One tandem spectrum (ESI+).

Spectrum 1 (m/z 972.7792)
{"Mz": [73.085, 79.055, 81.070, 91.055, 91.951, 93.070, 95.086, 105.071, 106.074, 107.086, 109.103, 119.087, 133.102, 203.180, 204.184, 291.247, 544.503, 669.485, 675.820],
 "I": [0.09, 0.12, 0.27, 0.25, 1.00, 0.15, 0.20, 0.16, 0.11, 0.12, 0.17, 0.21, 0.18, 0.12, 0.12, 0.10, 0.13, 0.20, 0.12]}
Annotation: Low-mass fragments fit 133.102 C10H13+, 119.087 C9H11+, 109.103 C8H13+, 107.086 C8H11+, 105.071 C8H9+, 95.086 C7H11+, 93.070 C7H9+, 91.055 C7H7+, 81.070 C6H9+, 79.055 C6H7+. No confident formula. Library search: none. Elutes at 19.2 min. Collision energy 27.5.

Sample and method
Organism: Mus musculus
Instrument: Thermo Q Exactive Orbitrap
Study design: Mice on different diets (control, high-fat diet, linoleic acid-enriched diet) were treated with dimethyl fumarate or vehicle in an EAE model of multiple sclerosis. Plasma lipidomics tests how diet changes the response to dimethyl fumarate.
Medium: high-fat diet
Treatment: dimethyl fumarate
Material: blood plasma
Sample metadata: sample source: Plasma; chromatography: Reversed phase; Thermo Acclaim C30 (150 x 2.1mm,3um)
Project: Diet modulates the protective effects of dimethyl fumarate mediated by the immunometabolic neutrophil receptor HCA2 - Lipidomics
